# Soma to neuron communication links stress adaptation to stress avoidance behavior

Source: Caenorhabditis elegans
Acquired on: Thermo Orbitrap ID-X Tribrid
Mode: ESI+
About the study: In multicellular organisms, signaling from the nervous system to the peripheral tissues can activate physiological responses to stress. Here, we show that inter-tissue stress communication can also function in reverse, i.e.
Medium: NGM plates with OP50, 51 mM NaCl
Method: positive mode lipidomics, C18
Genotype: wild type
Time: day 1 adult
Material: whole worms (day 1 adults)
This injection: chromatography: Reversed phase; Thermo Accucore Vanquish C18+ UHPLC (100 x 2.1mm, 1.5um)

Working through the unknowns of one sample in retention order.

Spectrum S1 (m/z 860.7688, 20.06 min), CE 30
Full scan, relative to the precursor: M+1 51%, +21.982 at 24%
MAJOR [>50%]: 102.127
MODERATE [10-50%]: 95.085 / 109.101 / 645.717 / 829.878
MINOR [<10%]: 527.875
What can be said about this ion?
Ion formula probably C54H102NO6+.
Peak assignments: 95.085 C7H11+; 109.101 C8H13+

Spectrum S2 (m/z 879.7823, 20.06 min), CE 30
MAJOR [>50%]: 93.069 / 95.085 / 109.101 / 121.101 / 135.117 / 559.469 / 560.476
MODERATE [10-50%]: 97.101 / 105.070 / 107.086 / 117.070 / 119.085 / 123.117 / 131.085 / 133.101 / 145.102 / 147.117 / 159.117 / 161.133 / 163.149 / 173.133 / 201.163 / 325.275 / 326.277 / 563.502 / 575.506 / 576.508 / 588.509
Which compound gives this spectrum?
Ion formula probably C54H104NO7+. The spectrum may be mixed.

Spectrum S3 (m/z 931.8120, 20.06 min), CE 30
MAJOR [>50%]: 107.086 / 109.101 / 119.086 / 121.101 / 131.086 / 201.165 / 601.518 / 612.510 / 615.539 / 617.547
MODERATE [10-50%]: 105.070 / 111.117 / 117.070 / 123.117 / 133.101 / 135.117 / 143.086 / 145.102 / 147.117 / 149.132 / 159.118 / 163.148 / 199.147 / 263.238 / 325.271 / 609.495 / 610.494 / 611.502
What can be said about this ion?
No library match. No formula scored well. Fragments with one fitting formula: 163.148 C12H19+, 149.132 C11H17+, 131.086 C10H11+, 123.117 C9H15+, 121.101 C9H13+, 119.086 C9H11+, 117.070 C9H9+, 111.117 C8H15+, 109.101 C8H13+, 105.070 C8H9+. The spectrum may be mixed.

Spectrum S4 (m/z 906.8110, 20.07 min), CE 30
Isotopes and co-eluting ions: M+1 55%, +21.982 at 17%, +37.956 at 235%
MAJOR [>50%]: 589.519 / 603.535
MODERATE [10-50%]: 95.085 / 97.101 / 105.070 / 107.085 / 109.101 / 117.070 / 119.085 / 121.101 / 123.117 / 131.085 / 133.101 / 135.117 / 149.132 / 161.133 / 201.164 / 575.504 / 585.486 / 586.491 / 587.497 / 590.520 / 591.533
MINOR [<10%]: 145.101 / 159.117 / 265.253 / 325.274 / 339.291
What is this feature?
Ion formula probably C56H108NO7+.
Peak assignments: 95.085 C7H11+; 97.101 C7H13+; 105.070 C8H9+; 107.085 C8H11+; 109.101 C8H13+; 117.070 C9H9+; 119.085 C9H11+; 121.101 C9H13+; 123.117 C9H15+; 131.085 C10H11+; 133.101 C10H13+; 135.117 C10H15+; 145.101 C11H13+; 149.132 C11H17+; 159.117 C12H15+; 201.164 C15H21+; 589.519 C38H69O4+; 591.533 C38H71O4+; 603.535 C39H71O4+

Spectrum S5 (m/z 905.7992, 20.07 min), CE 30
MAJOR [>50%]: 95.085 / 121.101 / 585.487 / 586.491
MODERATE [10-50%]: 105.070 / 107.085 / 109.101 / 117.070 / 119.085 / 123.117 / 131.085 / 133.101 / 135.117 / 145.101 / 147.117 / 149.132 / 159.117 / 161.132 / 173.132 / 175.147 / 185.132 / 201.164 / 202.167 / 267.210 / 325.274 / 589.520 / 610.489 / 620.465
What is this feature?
Composition C56H106NO7+; not identified further. The selected precursor is its M+1 isotope peak. The spectrum may be mixed.

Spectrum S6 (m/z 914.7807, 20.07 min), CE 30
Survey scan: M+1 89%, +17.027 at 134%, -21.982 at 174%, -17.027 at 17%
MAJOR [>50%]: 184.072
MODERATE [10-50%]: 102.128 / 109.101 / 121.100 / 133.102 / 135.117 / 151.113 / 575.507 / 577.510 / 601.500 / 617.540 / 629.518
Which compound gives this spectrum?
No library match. No formula scored well. Fragments with one fitting formula: 109.101 C8H13+, 102.128 C6H16N+.

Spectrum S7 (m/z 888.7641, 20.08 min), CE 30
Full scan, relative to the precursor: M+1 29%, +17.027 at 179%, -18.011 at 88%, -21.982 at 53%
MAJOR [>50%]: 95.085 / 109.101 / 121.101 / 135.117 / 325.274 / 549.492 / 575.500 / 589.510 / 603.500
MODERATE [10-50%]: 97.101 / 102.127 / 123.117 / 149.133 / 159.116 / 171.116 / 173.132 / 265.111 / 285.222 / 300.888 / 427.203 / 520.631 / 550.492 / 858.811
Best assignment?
Ion formula probably C55H102NO7+. The call may need more than this one scan.
Peak assignments: 95.085 C7H11+; 97.101 C7H13+; 109.101 C8H13+; 121.101 C9H13+; 123.117 C9H15+; 135.117 C10H15+; 149.133 C11H17+; 159.116 C12H15+; 171.116 C13H15+; 173.132 C13H17+; 575.500 C37H67O4+

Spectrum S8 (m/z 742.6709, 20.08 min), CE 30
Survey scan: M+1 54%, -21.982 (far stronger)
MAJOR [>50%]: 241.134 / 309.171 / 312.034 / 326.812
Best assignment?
Ion formula probably C48H88NO4+. A better scan would help confirm this. Some main peaks are unassigned, so the spectrum may be mixed.

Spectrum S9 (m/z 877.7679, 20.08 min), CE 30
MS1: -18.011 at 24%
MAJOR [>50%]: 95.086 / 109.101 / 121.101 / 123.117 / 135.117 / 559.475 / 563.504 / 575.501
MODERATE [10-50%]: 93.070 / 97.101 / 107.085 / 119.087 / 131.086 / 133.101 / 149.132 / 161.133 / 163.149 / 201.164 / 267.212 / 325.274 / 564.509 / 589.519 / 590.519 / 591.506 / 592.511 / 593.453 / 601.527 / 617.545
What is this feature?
Composition C54H102NO7+; not identified further. The selected precursor is its M+1 isotope peak.

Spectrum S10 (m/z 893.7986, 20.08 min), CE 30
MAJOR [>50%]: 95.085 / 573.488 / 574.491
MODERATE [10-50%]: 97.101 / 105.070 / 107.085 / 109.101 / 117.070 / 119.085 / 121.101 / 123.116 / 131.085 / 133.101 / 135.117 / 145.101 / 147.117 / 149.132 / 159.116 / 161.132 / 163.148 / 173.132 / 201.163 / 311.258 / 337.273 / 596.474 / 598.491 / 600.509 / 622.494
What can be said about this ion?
Ion formula probably C55H106NO7+. The selected precursor is its M+1 isotope peak. The spectrum may be mixed.

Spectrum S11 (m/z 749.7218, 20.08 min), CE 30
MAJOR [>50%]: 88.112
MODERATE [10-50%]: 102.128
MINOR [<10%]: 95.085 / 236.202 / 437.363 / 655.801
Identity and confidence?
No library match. No formula scored well. Fragments with one fitting formula: 102.128 C6H16N+, 95.085 C7H11+, 88.112 C5H14N+. The spectrum may be mixed.

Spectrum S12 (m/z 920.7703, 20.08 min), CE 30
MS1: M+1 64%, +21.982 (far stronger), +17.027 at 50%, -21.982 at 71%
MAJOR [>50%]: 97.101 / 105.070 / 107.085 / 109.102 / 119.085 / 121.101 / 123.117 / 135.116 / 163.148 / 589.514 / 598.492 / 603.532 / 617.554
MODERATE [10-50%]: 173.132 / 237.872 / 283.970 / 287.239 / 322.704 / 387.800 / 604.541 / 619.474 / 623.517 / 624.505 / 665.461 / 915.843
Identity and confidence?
Likely formula C59H98O6 ([M+NH4]+, ion C59H102NO6+).
Peak assignments: 97.101 C7H13+; 105.070 C8H9+; 107.085 C8H11+; 109.102 C8H13+; 119.085 C9H11+; 121.101 C9H13+; 123.117 C9H15+; 135.116 C10H15+; 163.148 C12H19+; 173.132 C13H17+; 603.532 C39H71O4+; 604.541 C39H72O4+•

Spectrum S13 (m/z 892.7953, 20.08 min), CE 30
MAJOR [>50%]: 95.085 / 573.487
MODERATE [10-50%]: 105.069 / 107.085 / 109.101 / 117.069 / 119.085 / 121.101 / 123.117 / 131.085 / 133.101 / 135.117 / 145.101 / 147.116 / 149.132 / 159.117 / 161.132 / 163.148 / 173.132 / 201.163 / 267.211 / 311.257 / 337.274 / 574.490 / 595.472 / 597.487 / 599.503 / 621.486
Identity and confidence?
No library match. No formula scored well. Fragments with one fitting formula: 173.132 C13H17+, 163.148 C12H19+, 161.132 C12H17+, 159.117 C12H15+, 149.132 C11H17+, 147.116 C11H15+, 145.101 C11H13+, 135.117 C10H15+, 133.101 C10H13+, 131.085 C10H11+, 123.117 C9H15+, 121.101 C9H13+, 119.085 C9H11+, 117.069 C9H9+, 109.101 C8H13+, 107.085 C8H11+, 105.069 C8H9+, 95.085 C7H11+. The spectrum may be mixed.

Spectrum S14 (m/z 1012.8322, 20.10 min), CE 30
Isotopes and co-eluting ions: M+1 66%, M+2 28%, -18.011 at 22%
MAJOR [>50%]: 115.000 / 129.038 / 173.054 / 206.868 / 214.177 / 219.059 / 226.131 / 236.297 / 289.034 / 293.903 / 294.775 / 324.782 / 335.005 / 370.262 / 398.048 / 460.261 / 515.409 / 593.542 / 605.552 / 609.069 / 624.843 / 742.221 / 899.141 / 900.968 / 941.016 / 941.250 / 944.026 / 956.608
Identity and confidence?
Composition C59H115NO9P+; not identified further. A better scan would help confirm this. Some main peaks are unassigned, so the spectrum may be mixed.

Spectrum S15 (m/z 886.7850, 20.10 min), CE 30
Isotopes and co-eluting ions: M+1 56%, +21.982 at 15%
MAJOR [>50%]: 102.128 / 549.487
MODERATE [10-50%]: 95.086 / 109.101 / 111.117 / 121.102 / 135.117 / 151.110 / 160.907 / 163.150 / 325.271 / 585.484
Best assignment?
Ion formula probably C56H104NO6+.
Peak assignments: 95.086 C7H11+; 109.101 C8H13+; 111.117 C8H15+; 121.102 C9H13+; 135.117 C10H15+; 549.487 C35H65O4+

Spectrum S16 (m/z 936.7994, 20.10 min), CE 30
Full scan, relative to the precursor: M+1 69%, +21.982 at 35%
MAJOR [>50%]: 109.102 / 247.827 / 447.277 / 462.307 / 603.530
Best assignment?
Ion formula probably C60H106NO6+. A better scan would help confirm this.

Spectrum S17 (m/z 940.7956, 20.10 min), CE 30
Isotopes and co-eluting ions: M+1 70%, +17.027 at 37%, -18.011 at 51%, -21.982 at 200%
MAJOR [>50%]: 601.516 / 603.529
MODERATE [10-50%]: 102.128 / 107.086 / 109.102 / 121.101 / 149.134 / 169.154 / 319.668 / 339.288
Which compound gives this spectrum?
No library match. No formula scored well. Fragments with one fitting formula: 121.101 C9H13+, 102.128 C6H16N+.

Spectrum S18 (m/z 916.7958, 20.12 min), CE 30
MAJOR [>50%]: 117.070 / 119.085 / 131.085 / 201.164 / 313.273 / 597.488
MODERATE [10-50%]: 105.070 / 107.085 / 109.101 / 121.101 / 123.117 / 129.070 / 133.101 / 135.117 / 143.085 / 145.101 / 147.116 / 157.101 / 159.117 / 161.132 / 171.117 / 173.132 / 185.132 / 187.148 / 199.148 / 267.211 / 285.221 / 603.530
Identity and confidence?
Ion formula probably C57H106NO7+. The spectrum may be mixed.
Peak assignments: 105.070 C8H9+; 107.085 C8H11+; 109.101 C8H13+; 117.070 C9H9+; 119.085 C9H11+; 121.101 C9H13+; 123.117 C9H15+; 129.070 C10H9+; 131.085 C10H11+; 133.101 C10H13+; 135.117 C10H15+; 143.085 C11H11+; 145.101 C11H13+; 147.116 C11H15+; 157.101 C12H13+; 159.117 C12H15+; 161.132 C12H17+; 171.117 C13H15+; 173.132 C13H17+; 185.132 C14H17+; 187.148 C14H19+; 199.148 C15H19+; 201.164 C15H21+; 267.211 C20H27+; 285.221 C20H29O+; 313.273 C19H37O3+

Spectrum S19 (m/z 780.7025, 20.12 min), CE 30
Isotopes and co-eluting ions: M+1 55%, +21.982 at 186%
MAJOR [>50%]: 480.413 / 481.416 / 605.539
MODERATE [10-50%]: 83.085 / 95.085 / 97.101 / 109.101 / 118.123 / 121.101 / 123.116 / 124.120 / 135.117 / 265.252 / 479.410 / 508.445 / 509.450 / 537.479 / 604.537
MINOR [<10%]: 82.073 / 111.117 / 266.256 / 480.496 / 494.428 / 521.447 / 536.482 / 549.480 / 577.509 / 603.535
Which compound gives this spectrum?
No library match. No formula scored well. Fragments with one fitting formula: 123.116 C9H15+, 121.101 C9H13+, 118.123 C6H16NO+, 111.117 C8H15+, 109.101 C8H13+, 97.101 C7H13+, 95.085 C7H11+, 83.085 C6H11+.
